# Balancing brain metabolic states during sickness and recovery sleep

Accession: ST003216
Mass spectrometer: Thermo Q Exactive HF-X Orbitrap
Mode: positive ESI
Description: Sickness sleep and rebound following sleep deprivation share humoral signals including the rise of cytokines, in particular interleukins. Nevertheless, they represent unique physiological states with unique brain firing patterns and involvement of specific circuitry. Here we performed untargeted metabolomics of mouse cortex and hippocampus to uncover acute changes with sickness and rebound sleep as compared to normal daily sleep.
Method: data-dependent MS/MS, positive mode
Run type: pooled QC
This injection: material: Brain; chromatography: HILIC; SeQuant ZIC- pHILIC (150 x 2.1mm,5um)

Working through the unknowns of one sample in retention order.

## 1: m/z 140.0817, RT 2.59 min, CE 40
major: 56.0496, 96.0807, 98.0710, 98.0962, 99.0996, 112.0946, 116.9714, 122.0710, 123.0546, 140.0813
Likely formula C6H9N3O ([M+H]+, ion C6H10N3O+). The spectrum may be mixed.

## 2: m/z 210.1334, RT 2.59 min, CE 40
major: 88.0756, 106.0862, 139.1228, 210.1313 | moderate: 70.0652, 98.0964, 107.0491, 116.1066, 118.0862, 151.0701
Small ions: 139.1228 C8H15N2+, 118.0862 C5H12NO2+, 116.1066 C6H14NO+, 106.0862 C4H12NO2+, 88.0756 C4H10NO+. No formula scored well. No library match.

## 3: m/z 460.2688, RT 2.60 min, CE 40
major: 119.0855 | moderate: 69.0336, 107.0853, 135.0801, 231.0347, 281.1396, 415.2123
Small ions: 135.0801 C9H11O+, 119.0855 C9H11+, 107.0853 C8H11+, 69.0336 C4H5O+. No formula scored well. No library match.

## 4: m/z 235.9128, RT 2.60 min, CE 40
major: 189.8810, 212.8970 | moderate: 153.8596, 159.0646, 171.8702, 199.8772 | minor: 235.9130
Reads as inorganic or metal-containing ion. The spectrum may be mixed.

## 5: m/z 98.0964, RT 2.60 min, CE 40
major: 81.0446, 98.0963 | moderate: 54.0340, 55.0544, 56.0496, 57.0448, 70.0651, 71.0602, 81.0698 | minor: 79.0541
Likely formula C6H11N ([M+H]+, ion C6H12N+). The spectrum may be mixed.

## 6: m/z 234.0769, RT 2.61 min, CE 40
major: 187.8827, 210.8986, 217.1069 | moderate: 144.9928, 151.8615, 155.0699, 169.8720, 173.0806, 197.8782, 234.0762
Tentative composition C7H17NNaO4S+. A better scan would help confirm this. Some main peaks are unassigned, so the spectrum may be mixed. The spectrum may be mixed.

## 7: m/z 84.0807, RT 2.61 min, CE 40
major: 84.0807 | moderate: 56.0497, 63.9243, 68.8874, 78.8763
Likely formula C5H9N ([M+H]+, ion C5H10N+).

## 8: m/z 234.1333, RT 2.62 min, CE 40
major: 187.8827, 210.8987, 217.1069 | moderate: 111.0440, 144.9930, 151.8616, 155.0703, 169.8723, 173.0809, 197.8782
Ion formula C10H20NO5+; adduct and structure open. Some main peaks are unassigned, so the spectrum may be mixed. The spectrum may be mixed.

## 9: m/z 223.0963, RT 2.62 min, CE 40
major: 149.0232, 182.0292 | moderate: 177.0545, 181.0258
[M+H]+ of C12H14O4, probably Diethyl phthalate, CCOC(=O)c1ccccc1C(=O)OCC. Class: Benzene and substituted derivatives.
Peaks:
- m/z 149.0232 C8H5O3+ loss of C4H10O
- m/z 177.0545 C10H9O3+ loss of C2H6O
Chance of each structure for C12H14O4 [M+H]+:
- Diethyl phthalate, CCOC(=O)c1ccccc1C(=O)OCC: 81%
- 3,3-diethoxy-2-benzofuran-1-one, CCOC1(OCC)OC(=O)c2ccccc21: 6%
- none of these: 13%

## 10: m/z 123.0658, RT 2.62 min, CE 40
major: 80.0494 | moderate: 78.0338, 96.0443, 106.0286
Tentative composition C5H7N4+. The spectrum may be mixed.

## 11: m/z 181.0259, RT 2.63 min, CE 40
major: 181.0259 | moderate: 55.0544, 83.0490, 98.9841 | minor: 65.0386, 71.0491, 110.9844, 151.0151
Likely formula C5H9O5P ([M+H]+, ion C5H10O5P+).
Peaks:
- m/z 55.0544 C4H7+
- m/z 65.0386 C5H5+
- m/z 71.0491 C4H7O+
- m/z 83.0490 C5H7O+ loss of H3PO4
- m/z 98.9841 H4O4P+ loss of C5H6O
- m/z 110.9844 CH4O4P+ loss of C4H6O
- m/z 151.0151 C4H8O4P+ loss of CH2O
- m/z 181.0259 C5H10O5P+ precursor
Chance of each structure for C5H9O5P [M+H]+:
- O=P12OCC(CO)(CO1)CO2: 16%
- O=P1(O)OCC2(COC2)CO1 (in silico): 6%
- none of these: 78%

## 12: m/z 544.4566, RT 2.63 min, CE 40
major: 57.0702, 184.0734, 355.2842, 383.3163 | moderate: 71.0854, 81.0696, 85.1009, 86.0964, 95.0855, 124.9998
Small ions: 95.0855 C7H11+, 86.0964 C5H12N+, 85.1009 C6H13+, 81.0696 C6H9+, 71.0854 C5H11+, 57.0702 C4H9+. No formula scored well. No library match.

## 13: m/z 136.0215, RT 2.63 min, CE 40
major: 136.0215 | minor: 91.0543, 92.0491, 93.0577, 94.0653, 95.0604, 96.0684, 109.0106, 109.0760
[M+H]+ of C7H5NS; a weak lead is Benzothiazole, c1ccc2scnc2c1 or something close to it.

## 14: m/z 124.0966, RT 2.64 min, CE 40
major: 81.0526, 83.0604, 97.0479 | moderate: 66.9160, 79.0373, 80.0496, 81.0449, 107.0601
No formula scored well. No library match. The spectrum may be mixed.

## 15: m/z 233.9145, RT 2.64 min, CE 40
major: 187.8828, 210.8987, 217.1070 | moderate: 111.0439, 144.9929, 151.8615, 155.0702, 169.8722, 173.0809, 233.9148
Reads as inorganic or metal-containing ion. A better scan would help confirm this. The spectrum may be mixed.

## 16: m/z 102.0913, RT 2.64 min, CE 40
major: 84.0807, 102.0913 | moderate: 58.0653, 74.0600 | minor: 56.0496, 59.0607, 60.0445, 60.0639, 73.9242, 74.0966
Ion formula C5H12NO+; adduct and structure open. A better scan would help confirm this.
Peaks:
- m/z 56.0496 C3H6N+ loss of C2H6O
- m/z 58.0653 C3H8N+ loss of C2H4O
- m/z 60.0445 C2H6NO+ loss of C3H6
- m/z 74.0600 C3H8NO+ loss of C2H4
- m/z 74.0966 C4H12N+ loss of CO
- m/z 84.0807 C5H10N+ loss of H2O
- m/z 102.0913 C5H12NO+ precursor

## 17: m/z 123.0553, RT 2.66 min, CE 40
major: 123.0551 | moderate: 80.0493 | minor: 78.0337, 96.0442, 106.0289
[M+H]+ of C6H6N2O, probably Nicotinamide, NC(=O)c1cccnc1. Class: Pyridines and derivatives.
Peaks:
- m/z 78.0337 C5H4N+ loss of CH3NO
- m/z 80.0493 C5H6N+ loss of HNCO
- m/z 96.0442 C5H6NO+ loss of HCN
- m/z 106.0289 C6H4NO+ loss of NH3
- m/z 123.0551 C6H7N2O+ precursor
Chance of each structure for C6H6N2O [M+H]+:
- Nicotinamide, NC(=O)c1cccnc1: 71%
- none of these: 29%

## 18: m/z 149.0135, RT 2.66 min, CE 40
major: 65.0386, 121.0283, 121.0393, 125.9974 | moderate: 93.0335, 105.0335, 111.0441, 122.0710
No formula scored well. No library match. The spectrum may be mixed.

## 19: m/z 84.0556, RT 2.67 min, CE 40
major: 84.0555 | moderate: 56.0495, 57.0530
Ion formula C3H6N3+; adduct and structure open. A better scan would help confirm this. The spectrum may be mixed.

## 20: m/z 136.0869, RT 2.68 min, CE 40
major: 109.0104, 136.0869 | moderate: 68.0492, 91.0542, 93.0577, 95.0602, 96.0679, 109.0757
Ion formula C7H10N3+; adduct and structure open. The spectrum may be mixed.
Peaks:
- m/z 68.0492 C4H6N+ loss of C3H4N2
- m/z 93.0577 C6H7N+•
- m/z 95.0602 C5H7N2+ loss of C2H3N
- m/z 109.0757 C6H9N2+ loss of HCN
- m/z 136.0869 C7H10N3+ precursor

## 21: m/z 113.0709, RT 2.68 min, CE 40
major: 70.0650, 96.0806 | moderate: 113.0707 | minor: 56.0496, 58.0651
Likely formula C5H8N2O ([M+H]+, ion C5H9N2O+). The spectrum may be mixed.

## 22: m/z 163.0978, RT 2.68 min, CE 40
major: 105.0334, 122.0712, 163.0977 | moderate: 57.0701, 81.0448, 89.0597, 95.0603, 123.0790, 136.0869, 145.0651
Ion formula C8H11N4+; adduct and structure open. A better scan would help confirm this. The spectrum may be mixed.

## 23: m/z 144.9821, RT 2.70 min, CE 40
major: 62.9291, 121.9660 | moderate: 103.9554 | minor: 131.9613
Reads as inorganic or metal-containing ion.

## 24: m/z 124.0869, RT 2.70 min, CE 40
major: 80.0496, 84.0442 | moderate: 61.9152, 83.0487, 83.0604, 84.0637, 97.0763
Tentative composition C6H10N3+. Some main peaks are unassigned, so the spectrum may be mixed.

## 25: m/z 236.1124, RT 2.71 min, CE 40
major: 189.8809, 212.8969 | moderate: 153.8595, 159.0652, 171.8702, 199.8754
Ion formula C9H18NO6+; adduct and structure open. Some main peaks are unassigned, so the spectrum may be mixed.

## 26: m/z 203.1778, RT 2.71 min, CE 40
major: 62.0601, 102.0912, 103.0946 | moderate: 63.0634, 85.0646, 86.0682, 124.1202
Possibly a dimer of the ion at 102.0912. No formula scored well. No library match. The spectrum may be mixed.

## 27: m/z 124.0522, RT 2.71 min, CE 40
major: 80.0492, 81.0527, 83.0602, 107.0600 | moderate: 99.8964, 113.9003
Small ions: 80.0492 C5H6N+. No formula scored well. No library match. The spectrum may be mixed.

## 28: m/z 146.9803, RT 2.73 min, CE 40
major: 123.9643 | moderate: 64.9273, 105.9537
Probably not a sample metabolite as such: magnesium adduct ion, MgC2H4N2O2Cl+.

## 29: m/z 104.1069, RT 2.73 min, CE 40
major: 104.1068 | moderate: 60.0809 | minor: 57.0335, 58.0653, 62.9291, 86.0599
Tentative composition C5H14NO+. Possibly formed in the source. The spectrum may be mixed.
Peaks:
- m/z 57.0335 C3H5O+ loss of C2H9N
- m/z 58.0653 C3H8N+ loss of C2H6O
- m/z 60.0809 C3H10N+ loss of C2H4O
- m/z 104.1068 C5H14NO+ precursor

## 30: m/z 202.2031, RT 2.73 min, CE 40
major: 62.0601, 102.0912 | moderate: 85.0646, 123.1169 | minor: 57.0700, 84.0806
No formula scored well. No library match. The spectrum may be mixed.

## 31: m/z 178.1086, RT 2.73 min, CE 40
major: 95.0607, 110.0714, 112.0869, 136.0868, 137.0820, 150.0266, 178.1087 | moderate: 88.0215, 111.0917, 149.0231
Ion formula C8H12N5+; adduct and structure open. A better scan would help confirm this.
Peaks:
- m/z 95.0607 C5H7N2+ loss of C3H5N3
- m/z 110.0714 C5H8N3+ loss of C3H4N2
- m/z 111.0917 C6H11N2+ loss of C2HN3
- m/z 112.0869 C5H10N3+ loss of C3H2N2
- m/z 136.0868 C7H10N3+ loss of CH2N2
- m/z 137.0820 C6H9N4+ loss of C2H3N
- m/z 178.1087 C8H12N5+ precursor

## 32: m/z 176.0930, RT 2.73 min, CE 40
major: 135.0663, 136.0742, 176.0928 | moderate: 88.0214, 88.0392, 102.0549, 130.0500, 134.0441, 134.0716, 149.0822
Ion formula C8H10N5+; adduct and structure open.

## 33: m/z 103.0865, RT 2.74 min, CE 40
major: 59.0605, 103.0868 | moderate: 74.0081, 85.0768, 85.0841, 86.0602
Losses from the precursor: NH3 to 86.0602. Tentative formulas, best first: C4H11N2O+, score 0.90. If right, neutral C4H10N2O, [M+H]+. Assuming C4H11N2O+: fragment formulas: 86.0602 C4H8NO+, 85.0768 C4H9N2+, 59.0605 C2H7N2+. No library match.

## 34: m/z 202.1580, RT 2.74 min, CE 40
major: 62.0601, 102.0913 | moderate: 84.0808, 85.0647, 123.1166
Small ions: 123.1166 C9H15+, 84.0808 C5H10N+. No formula scored well. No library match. The spectrum may be mixed.
